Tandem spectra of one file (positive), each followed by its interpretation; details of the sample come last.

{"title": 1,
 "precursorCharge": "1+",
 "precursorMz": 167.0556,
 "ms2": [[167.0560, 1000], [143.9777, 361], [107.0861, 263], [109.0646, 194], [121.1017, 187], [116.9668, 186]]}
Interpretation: Likely inorganic or metal-containing ion. This scan alone may not settle the call. tR 2.1 min.

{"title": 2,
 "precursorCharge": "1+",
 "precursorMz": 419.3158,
 "ms2": [[71.0861, 1000, "C5H11+"], [149.0233, 800, "C8H5O3+"], [85.1017, 528, "C6H13+"], [57.0705, 487, "C4H9+"], [218.8107, 176], [218.8475, 135], [187.1436, 78], [218.7810, 77], [303.3146, 62], [86.0968, 61], [167.0330, 50], [243.3027, 47], [66.9874, 46], [109.9954, 41]]}
Interpretation: Ion C26H43O4+, likely [M+H]+ of C26H42O4; structure open. Class: Benzene and substituted derivatives. tR 2.2 min.
Structure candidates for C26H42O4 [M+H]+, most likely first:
0.30 Diisononyl phthalate, CC(C)CCCCCCOC(=O)c1ccccc1C(=O)OCCCCCCC(C)C
0.05 Bis(3,5,5-trimethylhexyl) phthalate, CC(CCOC(=O)c1ccccc1C(=O)OCCC(C)CC(C)(C)C)CC(C)(C)C
0.03 bis(2,4-dimethylheptyl) benzene-1,2-dicarboxylate, CCCC(C)CC(C)COC(=O)c1ccccc1C(=O)OCC(C)CC(C)CCC
0.62 something else

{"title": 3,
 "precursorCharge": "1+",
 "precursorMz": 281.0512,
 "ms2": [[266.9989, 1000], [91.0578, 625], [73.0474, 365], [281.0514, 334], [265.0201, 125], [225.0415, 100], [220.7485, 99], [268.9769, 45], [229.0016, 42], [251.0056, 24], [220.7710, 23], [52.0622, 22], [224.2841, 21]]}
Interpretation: Likely siloxane background ion. tR 2.1 min.

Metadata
The study covers: Botrytis cinerea, Bacillus subtilis
Instrument: Q Exactive HF
Method: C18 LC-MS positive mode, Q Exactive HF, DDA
Study: Botrytis-Bacillus - Interaction
Accession: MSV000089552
